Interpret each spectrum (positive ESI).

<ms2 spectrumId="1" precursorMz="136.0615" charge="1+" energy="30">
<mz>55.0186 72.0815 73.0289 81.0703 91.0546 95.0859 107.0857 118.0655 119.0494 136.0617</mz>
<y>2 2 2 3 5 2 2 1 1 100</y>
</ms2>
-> Tentative composition C5H6N5+. Observed at 12.9 min.

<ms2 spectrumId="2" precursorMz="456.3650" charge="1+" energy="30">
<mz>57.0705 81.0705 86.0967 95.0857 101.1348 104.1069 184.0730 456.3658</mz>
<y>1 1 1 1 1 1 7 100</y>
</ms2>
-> Low-mass fragments fit 104.1069 C5H14NO+, 95.0857 C7H11+, 86.0967 C5H12N+. Candidate ion formulas, none certain: C24H51NNaO5+ (68% of fragment height). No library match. Observed at 13.0 min.

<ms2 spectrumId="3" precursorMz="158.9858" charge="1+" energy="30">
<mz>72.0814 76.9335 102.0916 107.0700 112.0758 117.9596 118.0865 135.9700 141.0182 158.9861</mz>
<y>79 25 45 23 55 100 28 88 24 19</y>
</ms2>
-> Reads as inorganic or metal-containing ion. A better scan would help confirm this. Observed at 13.0 min.

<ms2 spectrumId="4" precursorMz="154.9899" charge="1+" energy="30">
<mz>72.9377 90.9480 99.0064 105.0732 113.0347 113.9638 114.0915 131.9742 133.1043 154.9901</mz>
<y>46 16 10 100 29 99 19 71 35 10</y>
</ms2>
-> No formula scored well. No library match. Observed at 12.9 min.

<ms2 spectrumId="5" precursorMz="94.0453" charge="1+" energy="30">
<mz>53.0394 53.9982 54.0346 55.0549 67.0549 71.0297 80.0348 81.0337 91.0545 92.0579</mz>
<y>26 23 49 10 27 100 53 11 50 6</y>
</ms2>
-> No formula scored well. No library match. Observed at 12.9 min.

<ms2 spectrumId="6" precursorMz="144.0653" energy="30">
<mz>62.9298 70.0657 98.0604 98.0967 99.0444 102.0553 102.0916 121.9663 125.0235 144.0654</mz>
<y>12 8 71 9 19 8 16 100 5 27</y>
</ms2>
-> Composition C6H10NO3+; not identified further. Observed at 13.1 min.

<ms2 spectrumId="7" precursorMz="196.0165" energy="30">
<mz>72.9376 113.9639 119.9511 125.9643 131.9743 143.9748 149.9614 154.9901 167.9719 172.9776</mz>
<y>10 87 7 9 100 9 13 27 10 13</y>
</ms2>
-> Reads as inorganic or metal-containing ion. Observed at 13.1 min.

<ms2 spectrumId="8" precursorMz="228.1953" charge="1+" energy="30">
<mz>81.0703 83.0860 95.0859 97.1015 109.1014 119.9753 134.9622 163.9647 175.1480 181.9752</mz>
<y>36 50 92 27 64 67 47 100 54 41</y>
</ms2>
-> Composition C13H26NO2+; not identified further. Observed at 13.0 min.
Peaks:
- 81.0703 C6H9+
- 83.0860 C6H11+
- 95.0859 C7H11+
- 97.1015 C7H13+
- 109.1014 C8H13+
- 175.1480 C13H19+ (loss of 2 H2O + NH3)

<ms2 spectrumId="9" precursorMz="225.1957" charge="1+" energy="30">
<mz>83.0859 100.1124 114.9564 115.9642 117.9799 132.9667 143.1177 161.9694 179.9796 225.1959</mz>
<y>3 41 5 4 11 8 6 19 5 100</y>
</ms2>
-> Tentatively Dicyclohexylurea, O=C(NC1CCCCC1)NC1CCCCC1 (C13H24N2O, [M+H]+). Observed at 12.9 min.

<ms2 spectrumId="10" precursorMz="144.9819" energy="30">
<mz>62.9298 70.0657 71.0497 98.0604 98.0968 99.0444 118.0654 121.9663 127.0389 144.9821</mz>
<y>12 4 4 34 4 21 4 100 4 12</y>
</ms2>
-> No formula scored well. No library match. Observed at 13.0 min.

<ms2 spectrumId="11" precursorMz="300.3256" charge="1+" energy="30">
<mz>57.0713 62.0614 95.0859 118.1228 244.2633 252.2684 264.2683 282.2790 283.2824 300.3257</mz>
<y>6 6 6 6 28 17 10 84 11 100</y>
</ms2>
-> Tentative composition C19H42NO+. The call may need more than this one scan. Observed at 13.1 min.

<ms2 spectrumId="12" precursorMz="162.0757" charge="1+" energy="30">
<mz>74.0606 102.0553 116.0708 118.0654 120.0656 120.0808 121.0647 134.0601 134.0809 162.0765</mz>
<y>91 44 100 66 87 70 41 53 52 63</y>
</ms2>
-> Ion C6H12NO4+, likely [M+H]+ of C6H11NO4; structure open. The spectrum may be mixed. Observed at 13.1 min.

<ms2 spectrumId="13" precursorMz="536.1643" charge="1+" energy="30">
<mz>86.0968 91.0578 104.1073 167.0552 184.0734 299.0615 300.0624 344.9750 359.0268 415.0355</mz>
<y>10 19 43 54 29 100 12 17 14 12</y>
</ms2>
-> Reads as siloxane background ion. Observed at 13.0 min.

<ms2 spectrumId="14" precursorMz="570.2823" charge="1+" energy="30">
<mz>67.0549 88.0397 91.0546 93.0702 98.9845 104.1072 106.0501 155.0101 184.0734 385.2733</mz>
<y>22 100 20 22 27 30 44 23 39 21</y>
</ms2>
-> Tentatively the lipid LPS 22:6 (C28H44NO9P, [M+H]+). Observed at 13.0 min.
Peaks:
- 67.0549 C5H7+
- 88.0397 C3H6NO2+
- 91.0546 C7H7+
- 93.0702 C7H9+
- 98.9845 H4O4P+
- 104.1072 C5H14NO+
- 106.0501 C3H8NO3+
- 155.0101 C3H8O5P+
- 184.0734 C5H15NO4P+
- 385.2733 C25H37O3+

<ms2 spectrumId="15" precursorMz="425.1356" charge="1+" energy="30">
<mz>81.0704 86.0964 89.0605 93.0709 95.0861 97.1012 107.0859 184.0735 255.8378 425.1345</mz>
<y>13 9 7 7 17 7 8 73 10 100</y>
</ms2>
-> Low-mass fragments fit 107.0859 C8H11+, 97.1012 C7H13+, 95.0861 C7H11+, 86.0964 C5H12N+, 81.0704 C6H9+. No formula scored well. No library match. Observed at 13.0 min.

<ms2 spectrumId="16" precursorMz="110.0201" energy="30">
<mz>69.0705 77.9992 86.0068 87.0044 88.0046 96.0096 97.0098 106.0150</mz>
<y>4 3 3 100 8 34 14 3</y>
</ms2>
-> Probably not a sample metabolite as such: magnesium adduct ion, MgC2H4N3O+. Observed at 12.9 min.

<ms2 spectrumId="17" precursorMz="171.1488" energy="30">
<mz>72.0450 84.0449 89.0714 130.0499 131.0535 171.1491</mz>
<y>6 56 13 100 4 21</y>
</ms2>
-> Tentative composition C9H19N2O+. Much of the strong signal is not assigned to this ion. Observed at 13.0 min.

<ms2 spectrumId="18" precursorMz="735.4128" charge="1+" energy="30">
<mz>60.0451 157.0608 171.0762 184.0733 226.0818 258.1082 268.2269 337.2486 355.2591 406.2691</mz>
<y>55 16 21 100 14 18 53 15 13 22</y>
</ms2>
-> Low-mass fragments fit 171.0762 C7H11N2O3+, 157.0608 C6H9N2O3+. No formula scored well. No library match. Observed at 13.0 min.

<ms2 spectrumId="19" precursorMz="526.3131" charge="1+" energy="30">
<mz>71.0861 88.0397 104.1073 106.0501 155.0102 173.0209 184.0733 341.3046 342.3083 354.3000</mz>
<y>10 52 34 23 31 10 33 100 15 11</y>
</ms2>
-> Tentatively the lipid LPS 18:0 (C24H48NO9P, [M+H]+). Observed at 12.9 min.
Peaks:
- 71.0861 C5H11+
- 88.0397 C3H6NO2+
- 104.1073 C5H14NO+
- 106.0501 C3H8NO3+
- 155.0102 C3H8O5P+
- 173.0209 C3H10O6P+
- 184.0733 C5H15NO4P+
- 341.3046 C21H41O3+
- 354.3000 C21H40NO3+

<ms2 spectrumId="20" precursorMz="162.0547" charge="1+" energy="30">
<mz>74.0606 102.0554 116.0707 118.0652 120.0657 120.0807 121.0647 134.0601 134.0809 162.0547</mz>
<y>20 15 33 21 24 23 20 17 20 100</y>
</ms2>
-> Ion C9H8NO2+, likely [M+H]+ of C9H7NO2; structure open. Observed at 13.0 min.

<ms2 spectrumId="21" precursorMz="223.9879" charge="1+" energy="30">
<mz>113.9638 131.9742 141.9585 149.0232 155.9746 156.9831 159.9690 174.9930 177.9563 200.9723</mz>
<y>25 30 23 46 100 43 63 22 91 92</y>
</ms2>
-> Reads as inorganic or metal-containing ion. Observed at 13.0 min.

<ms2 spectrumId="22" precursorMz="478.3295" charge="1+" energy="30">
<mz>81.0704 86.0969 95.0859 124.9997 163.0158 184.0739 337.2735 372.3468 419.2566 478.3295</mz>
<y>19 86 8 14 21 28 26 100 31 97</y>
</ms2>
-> Probably LPC 16:0, C24H50NO7P, as [M+H-H2O]+. Observed at 12.9 min.
Peaks:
- 81.0704 C6H9+
- 86.0969 C5H12N+
- 95.0859 C7H11+
- 124.9997 C2H6O4P+
- 163.0158 C5H8O4P+
- 184.0739 C5H15NO4P+
- 337.2735 C21H37O3+
- 372.3468 C22H46NO3+
- 419.2566 C21H40O6P+ (loss of C3H9N)
- 478.3295 C24H49NO6P+ (precursor)

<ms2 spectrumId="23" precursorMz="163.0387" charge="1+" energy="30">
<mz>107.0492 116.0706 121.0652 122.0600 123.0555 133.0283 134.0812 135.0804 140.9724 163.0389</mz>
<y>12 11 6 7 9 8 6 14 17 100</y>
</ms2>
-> Tentative composition C9H7O3+. A better scan would help confirm this. The spectrum may be mixed. Observed at 12.9 min.

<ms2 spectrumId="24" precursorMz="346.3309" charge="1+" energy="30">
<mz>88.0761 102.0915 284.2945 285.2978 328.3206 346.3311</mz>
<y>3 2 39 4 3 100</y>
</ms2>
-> [M+H]+ of C20H43NO3; a weak lead is 2-[2-(2-hydroxyethoxy)ethyl-tetradecylamino]ethanol, CCCCCCCCCCCCCCN(CCO)CCOCCO or something close to it. Class: Organonitrogen compounds. Observed at 12.9 min.
Peaks:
- 88.0761 C4H10NO+
- 102.0915 C5H12NO+
- 284.2945 C18H38NO+ (loss of C2H6O2)
- 328.3206 C20H42NO2+ (loss of H2O)
- 346.3311 C20H44NO3+ (precursor)
Structure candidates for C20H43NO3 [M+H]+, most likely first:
- 2-[2-(2-hydroxyethoxy)ethyl-tetradecylamino]ethanol, CCCCCCCCCCCCCCN(CCO)CCOCCO 0.65
- none of these 0.35

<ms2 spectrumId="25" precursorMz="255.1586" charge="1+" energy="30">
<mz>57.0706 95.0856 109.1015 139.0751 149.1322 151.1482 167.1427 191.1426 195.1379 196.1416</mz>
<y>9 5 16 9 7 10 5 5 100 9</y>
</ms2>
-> Ion C14H23O4+, likely [M+H]+ of C14H22O4; structure open. Observed at 12.9 min.
Peaks:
- 57.0706 C4H9+
- 95.0856 C7H11+
- 109.1015 C8H13+
- 139.0751 C8H11O2+
- 149.1322 C11H17+
- 151.1482 C11H19+
- 167.1427 C11H19O+ (loss of C3H4O3)
- 191.1426 C13H19O+ (loss of CH2O2 + H2O)
- 195.1379 C12H19O2+ (loss of C2H4O2)

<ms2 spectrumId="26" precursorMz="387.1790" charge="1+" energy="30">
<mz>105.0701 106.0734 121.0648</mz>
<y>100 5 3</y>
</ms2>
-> Tentatively Cc1ccc(C2OC3COC(c4ccc(C)cc4)OC3C(C(O)CO)O2)cc1 (C22H26O6, [M+H]+). Observed at 13.0 min.
Peaks:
- 105.0701 C8H9+
Structure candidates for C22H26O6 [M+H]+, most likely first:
- Cc1ccc(C2OC3COC(c4ccc(C)cc4)OC3C(C(O)CO)O2)cc1 0.51
- Cc1ccc(C2OCC(C3OC(c4ccc(C)cc4)OC3C(O)CO)O2)cc1 0.05
- Cc1ccc(C2OCC(C(O)C(O)C3COC(c4ccc(C)cc4)O3)O2)cc1 0.04
- none of these 0.40

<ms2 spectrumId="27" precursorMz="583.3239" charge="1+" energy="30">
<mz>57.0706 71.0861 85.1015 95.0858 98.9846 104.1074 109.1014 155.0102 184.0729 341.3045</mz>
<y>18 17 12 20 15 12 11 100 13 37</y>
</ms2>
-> Probably LPI 18:0, C27H53O12P, as [M+H-H2O]+. Observed at 12.9 min.
Peaks:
- 57.0706 C4H9+
- 71.0861 C5H11+
- 85.1015 C6H13+
- 95.0858 C7H11+
- 98.9846 H4O4P+
- 109.1014 C8H13+
- 155.0102 C3H8O5P+
- 184.0729 C9H12O4+•
- 341.3045 C21H41O3+

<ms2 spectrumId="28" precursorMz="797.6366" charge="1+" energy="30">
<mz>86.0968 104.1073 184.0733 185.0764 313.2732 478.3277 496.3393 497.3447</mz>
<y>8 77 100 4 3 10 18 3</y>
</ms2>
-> Low-mass fragments fit 104.1073 C5H14NO+, 86.0968 C5H12N+. Commonly read as 104.1073 (choline), though other structures fit. No formula scored well. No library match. Observed at 12.9 min.

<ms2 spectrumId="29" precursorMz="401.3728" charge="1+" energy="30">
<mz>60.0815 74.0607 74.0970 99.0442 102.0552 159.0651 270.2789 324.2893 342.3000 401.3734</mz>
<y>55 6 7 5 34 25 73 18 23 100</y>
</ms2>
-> Tentative composition C23H49N2O3+. Observed at 13.0 min.
Peaks:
- 60.0815 C3H10N+
- 74.0607 C3H8NO+
- 74.0970 C4H12N+
- 99.0442 C5H7O2+
- 102.0552 C4H8NO2+
- 270.2789 C17H36NO+
- 324.2893 C20H38NO2+ (loss of C3H11NO)
- 342.3000 C20H40NO3+ (loss of C3H9N)
- 401.3734 C23H49N2O3+ (precursor)

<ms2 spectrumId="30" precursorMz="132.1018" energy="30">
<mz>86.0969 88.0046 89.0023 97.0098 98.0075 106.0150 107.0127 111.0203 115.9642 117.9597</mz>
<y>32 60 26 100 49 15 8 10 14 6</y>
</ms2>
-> Composition C6H14NO2+; not identified further. Much of the strong signal is not assigned to this ion. The spectrum may be mixed. Observed at 13.0 min.

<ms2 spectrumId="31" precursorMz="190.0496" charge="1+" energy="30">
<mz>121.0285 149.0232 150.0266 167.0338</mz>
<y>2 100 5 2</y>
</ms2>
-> Tentative composition C10H8NO3+. Observed at 13.0 min.
Peaks:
- 149.0232 C8H5O3+ (loss of C2H3N)

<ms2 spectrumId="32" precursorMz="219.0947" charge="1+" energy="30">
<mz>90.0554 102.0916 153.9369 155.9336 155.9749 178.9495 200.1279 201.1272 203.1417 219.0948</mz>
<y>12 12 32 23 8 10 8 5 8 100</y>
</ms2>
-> Low-mass fragments fit 90.0554 C3H8NO2+. No formula scored well. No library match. Observed at 13.0 min.

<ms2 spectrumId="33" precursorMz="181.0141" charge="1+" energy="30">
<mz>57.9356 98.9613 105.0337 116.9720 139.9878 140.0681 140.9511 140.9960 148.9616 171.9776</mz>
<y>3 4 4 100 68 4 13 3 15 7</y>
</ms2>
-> Reads as inorganic or metal-containing ion. Observed at 12.9 min.

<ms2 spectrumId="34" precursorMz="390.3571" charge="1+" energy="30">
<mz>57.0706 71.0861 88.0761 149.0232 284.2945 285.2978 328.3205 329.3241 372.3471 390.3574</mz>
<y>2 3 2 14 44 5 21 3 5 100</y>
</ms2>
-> [M+H]+ of C22H47NO4; a weak lead is CCCCCCCCCCCCCCN(CCOCCO)CCOCCO or something close to it. Observed at 12.9 min.
Peaks:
- 57.0706 C4H9+
- 71.0861 C5H11+
- 88.0761 C4H10NO+
- 284.2945 C18H38NO+
- 328.3205 C20H42NO2+ (loss of C2H6O2)
- 372.3471 C22H46NO3+ (loss of H2O)
- 390.3574 C22H48NO4+ (precursor)
Structure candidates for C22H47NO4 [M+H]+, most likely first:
- CCCCCCCCCCCCCCN(CCOCCO)CCOCCO 0.53
- none of these 0.47

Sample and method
Organism or sample type: Mus musculus
MS platform: Thermo Q Exactive Orbitrap
Time: day 21 after surgery
Method: positive mode
Material: kidney
Strain: C57BL/6
Treatment: sham surgery
Study: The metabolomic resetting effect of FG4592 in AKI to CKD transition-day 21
